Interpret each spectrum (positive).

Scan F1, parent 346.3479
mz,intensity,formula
58.0649,9,C3H8N+
80.0492,6,C5H6N+
91.0545,12,C7H7+
98.9833,3,
155.9501,5,
157.0492,3,
194.0823,2,
210.9221,2,
216.9987,6,
217.0482,2,
235.0097,4,
236.9188,4,
240.1667,3,
252.0988,2,
254.2863,23,C17H36N+ loss of C7H8
269.1394,1,
282.2173,1,
286.1796,2,
302.0912,3,
318.1292,3,
329.0878,2,
346.3488,100,C24H44N+ precursor
Result: Ion C24H44N+, likely [M]+ of C24H44N; structure open. Elutes at 15.8 min.
Ranked candidates for C24H44N [M]+: 38% benzyl-dimethyl-pentadecylazanium, CCCCCCCCCCCCCCC[N+](C)(C)Cc1ccccc1 | 23% benzyl-methyl-dioctylazanium, CCCCCCCC[N+](C)(CCCCCCCC)Cc1ccccc1 | 3% benzyl-decyl-hexyl-methylazanium, CCCCCCCCCC[N+](C)(CCCCCC)Cc1ccccc1 | 36% none of these

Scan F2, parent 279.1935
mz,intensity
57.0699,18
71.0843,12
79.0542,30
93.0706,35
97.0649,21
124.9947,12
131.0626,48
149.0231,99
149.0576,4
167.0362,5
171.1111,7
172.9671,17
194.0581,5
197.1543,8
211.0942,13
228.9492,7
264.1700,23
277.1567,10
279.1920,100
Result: Unknown. Elutes at 15.5 min.

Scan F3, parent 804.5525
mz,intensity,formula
57.0674,4,
86.0954,17,C5H12N+
146.9810,14,C2H5NaO4P+
184.0731,5,
478.3317,3,
489.2278,6,
505.7492,4,
547.3091,3,
599.5007,10,
621.4857,68,
622.4930,9,
650.4749,5,
656.3604,3,
697.4603,3,
745.4774,87,C41H71NaO8P+ loss of C3H9N
746.4800,7,
746.5150,3,
772.9142,3,
782.5658,4,
804.5519,100,C44H80NNaO8P+ precursor
Result: Ion C44H80NNaO8P+, likely [M+Na]+ of C44H80NO8P; structure open. Elutes at 16.0 min.

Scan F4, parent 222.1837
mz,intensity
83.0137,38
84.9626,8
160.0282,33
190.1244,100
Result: Ion formula C12H25NNaO+; adduct and structure open. This ion alone may not settle the call. Much of the strong signal is not assigned to this ion. Elutes at 15.9 min.

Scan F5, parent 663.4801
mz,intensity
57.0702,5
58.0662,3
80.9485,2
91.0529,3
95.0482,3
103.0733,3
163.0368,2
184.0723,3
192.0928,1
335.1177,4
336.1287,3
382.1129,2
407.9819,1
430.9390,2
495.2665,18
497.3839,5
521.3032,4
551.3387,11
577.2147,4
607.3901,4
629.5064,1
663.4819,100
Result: Unassigned. Elutes at 15.7 min.

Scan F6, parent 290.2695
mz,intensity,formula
57.0346,13,C3H5O+
57.0697,9,C4H9+
71.0821,5,
72.0881,5,
81.0686,9,
85.1025,7,C6H13+
86.0548,4,
88.0762,16,C4H10NO+
111.1190,12,
122.0824,13,C4H12NO3+
169.1227,7,
186.9225,9,
194.9511,4,
201.0889,8,
202.0949,14,
212.1044,5,
219.2101,8,C16H27+ loss of H9NO3
235.0478,4,
242.2483,30,C15H32NO+ loss of CH4O2
246.2449,6,C14H32NO2+ loss of C2H4O
272.9883,6,
290.2715,100,C16H36NO3+ precursor
Result: Ion formula probably C16H36NO3+. Elutes at 15.5 min.
Ranked candidates for C16H32O3 [M+NH4]+: 10% hydroxyhexadecanoate, CCCCCCCCCCCCCCC(O)C(=O)O | 4% Hexadecanoic acid, 8-hydroxy-, (S)-, CCCCCCCCC(O)CCCCCCC(=O)O | 86% none of these

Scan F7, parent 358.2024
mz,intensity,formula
80.0496,86,C5H6N+
91.0546,45,C7H7+
133.1019,12,C10H13+
149.0234,100,C8H5O3+
262.0208,8,
277.9854,51,
280.1614,28,
342.0293,47,
358.1996,8,C21H28NO4+ precursor
Result: Ion formula probably C21H28NO4+. Elutes at 15.7 min.

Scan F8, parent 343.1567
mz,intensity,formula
71.0849,5,C5H11+
81.0684,4,
105.0325,50,C7H5O+
129.0883,6,
135.1174,4,C10H15+
163.0760,100,C10H11O2+
164.0743,4,
169.0727,4,
189.0529,4,
240.2322,15,
282.0382,3,
283.0891,4,
Result: [M+H]+ of C20H22O5; a weak lead is Di(propylene glycol) dibenzoate, CC(COCC(C)OC(=O)c1ccccc1)OC(=O)c1ccccc1 or something close to it. This scan alone may not settle the call. Elutes at 15.5 min.
Ranked candidates for C20H22O5 [M+H]+: 42% Di(propylene glycol) dibenzoate, CC(COCC(C)OC(=O)c1ccccc1)OC(=O)c1ccccc1 | 7% 2-(2-benzoyloxypropoxy)propyl benzoate, CC(COC(=O)c1ccccc1)OCC(C)OC(=O)c1ccccc1 | 7% 3-(3-benzoyloxypropoxy)propyl benzoate, O=C(OCCCOCCCOC(=O)c1ccccc1)c1ccccc1 | 44% none of these

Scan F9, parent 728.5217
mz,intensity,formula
55.0543,11,C4H7+
57.0552,9,
84.0775,8,
86.0973,16,C5H12N+
97.1024,5,C7H13+
146.9825,100,C2H5NaO4P+
180.1102,5,
184.0729,19,
237.0731,6,
292.2315,5,
321.1933,7,
417.1307,6,
472.2734,4,
523.4740,29,
545.4586,49,
545.8697,3,
546.4562,5,
669.4485,92,C35H67NaO8P+ loss of C3H9N
702.8278,3,
728.5229,89,C38H76NNaO8P+ precursor
Result: Ion C38H76NNaO8P+, likely [M+Na]+ of C38H76NO8P; structure open. Class: Glycerophospholipids. Elutes at 16.0 min.

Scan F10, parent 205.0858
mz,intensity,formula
56.9632,3,
57.0706,14,C4H9+ (piece *CCCC)
65.0372,11,
121.0276,5,C7H5O2+ (piece *c1ccccc1C(=O)O)
142.9672,4,
145.0649,8,C10H9O+ loss of C2H4O2
149.0234,100,C8H5O3+ (piece *C(=O)c1ccccc1C(=O)O)
172.9294,12,
187.0381,4,
Result: [M+H-H2O]+ of C12H14O4, probably Monobutyl phthalate, CCCCOC(=O)c1ccccc1C(=O)O. Elutes at 15.7 min.
Ranked candidates for C12H14O4 [M+H-H2O]+: 80% Monobutyl phthalate, CCCCOC(=O)c1ccccc1C(=O)O | 20% none of these

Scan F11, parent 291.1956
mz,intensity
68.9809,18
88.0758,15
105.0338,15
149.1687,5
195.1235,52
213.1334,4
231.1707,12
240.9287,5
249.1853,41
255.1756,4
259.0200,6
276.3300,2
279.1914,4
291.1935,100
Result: Ion formula probably C16H28NaO3+. This ion alone may not settle the call. Elutes at 15.6 min.

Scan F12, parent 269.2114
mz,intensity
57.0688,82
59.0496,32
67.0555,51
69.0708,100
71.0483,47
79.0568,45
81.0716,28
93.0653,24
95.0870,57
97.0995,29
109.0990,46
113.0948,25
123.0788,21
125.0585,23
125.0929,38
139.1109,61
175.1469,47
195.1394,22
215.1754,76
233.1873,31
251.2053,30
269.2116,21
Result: Ion formula C16H29O3+; adduct and structure open. Elutes at 15.6 min.

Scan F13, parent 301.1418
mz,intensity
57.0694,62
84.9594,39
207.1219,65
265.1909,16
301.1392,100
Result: Ion formula probably C16H22NaO4+. Elutes at 16.0 min.

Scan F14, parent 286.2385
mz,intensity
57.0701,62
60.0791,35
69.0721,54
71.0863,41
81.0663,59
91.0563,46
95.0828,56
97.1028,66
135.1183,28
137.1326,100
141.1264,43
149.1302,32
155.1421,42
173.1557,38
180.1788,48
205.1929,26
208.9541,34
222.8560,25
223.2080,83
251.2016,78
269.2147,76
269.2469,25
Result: Ion formula C16H32NO3+; adduct and structure open. Much of the strong signal is not assigned to this ion. Elutes at 15.7 min.

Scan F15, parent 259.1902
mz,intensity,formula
55.0536,11,C4H7+
57.0698,31,C4H9+
71.0865,25,C5H11+
83.0485,19,C5H7O+
84.9595,12,
85.0620,4,
95.0867,5,C7H11+
101.0599,44,C5H9O2+
111.0434,61,C6H7O2+
113.0227,4,C5H5O3+
129.0547,100,C6H9O3+
161.0154,7,
167.0181,9,
180.9604,10,
187.0279,4,
194.9466,12,
195.0831,7,
197.0287,10,
208.9492,9,
215.1732,7,
227.1065,6,
Result: Likely Mono(2-ethylhexyl) adipate, CCCCC(CC)COC(=O)CCCCC(=O)O or a close isomer (C14H26O4, [M+H]+). Class: Fatty Acyls. Elutes at 15.6 min.
Ranked candidates for C14H26O4 [M+H]+: 38% Mono(2-ethylhexyl) adipate, CCCCC(CC)COC(=O)CCCCC(=O)O | 4% Diisobutyl adipate, CC(C)COC(=O)CCCCC(=O)OCC(C)C | 58% none of these

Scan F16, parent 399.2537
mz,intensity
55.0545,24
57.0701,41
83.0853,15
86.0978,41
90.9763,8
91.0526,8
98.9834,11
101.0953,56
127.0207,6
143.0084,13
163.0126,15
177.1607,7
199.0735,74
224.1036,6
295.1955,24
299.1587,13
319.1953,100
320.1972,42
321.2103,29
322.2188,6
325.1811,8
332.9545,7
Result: Unknown. Elutes at 16.1 min.

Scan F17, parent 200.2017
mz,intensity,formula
55.0534,3,C4H7+
56.0490,1,C3H6N+
57.0696,10,C4H9+
71.0867,2,C5H11+
74.0622,2,
83.0841,1,
85.0623,1,
85.0981,1,
88.0761,14,C4H10NO+
93.0720,1,
95.0869,3,C7H11+
97.1012,2,C7H13+
100.0790,2,
102.0914,12,C5H12NO+ loss of C7H14
109.1026,1,C8H13+ loss of C4H13NO
111.0773,3,
116.1087,6,
136.9328,4,
140.9564,1,
172.1095,2,
200.2015,100,C12H26NO+ precursor
Result: Likely Dodecanamide, CCCCCCCCCCCC(N)=O or a close isomer (C12H25NO, [M+H]+). Class: Fatty Acyls. Elutes at 15.9 min.
Ranked candidates for C12H25NO [M+H]+: 74% Dodecanamide, CCCCCCCCCCCC(N)=O | 26% none of these

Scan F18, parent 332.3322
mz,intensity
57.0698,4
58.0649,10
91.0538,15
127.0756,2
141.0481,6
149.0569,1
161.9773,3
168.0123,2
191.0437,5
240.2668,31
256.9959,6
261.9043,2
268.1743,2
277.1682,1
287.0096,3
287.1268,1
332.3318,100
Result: Ion formula C23H42N+; adduct and structure open. Elutes at 16.0 min.

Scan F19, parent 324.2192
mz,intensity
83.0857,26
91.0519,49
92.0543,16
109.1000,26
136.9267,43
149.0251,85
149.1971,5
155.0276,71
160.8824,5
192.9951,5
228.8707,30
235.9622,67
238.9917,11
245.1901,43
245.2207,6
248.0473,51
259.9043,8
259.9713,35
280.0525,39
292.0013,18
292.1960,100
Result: Ion formula probably C18H30NO4+. This scan alone may not settle the call. Much of the strong signal is not assigned to this ion. Elutes at 15.7 min.

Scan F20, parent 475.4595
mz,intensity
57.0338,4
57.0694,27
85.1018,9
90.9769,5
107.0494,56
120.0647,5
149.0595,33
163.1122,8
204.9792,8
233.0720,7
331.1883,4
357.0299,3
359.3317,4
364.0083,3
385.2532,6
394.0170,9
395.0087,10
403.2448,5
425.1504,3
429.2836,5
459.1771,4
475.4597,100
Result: Not annotated. Elutes at 15.6 min.

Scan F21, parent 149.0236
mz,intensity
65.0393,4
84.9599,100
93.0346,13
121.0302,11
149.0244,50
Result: Ion formula probably C8H5O3+. May be an in-source fragment. Much of the strong signal is not assigned to this ion. Elutes at 15.7 min.

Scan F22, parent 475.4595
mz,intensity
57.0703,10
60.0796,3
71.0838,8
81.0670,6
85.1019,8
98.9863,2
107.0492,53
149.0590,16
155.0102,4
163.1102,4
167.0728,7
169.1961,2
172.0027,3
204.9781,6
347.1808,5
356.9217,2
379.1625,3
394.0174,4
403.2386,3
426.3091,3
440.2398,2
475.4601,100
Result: Unknown. Elutes at 16.1 min.

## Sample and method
Organism or sample type: Mus musculus
MS platform: 6545 Q-TOF LC/MS
Sample: material: bronchoalveolar lavage fluid; treatment: IL-10 engineered extracellular vesicles; latitude and longitude as deposited: 40.00 N, 83.02 W; extract: chloroform-methanol-water (1:3:1); health: ARDS (acute respiratory distress syndrome)
Data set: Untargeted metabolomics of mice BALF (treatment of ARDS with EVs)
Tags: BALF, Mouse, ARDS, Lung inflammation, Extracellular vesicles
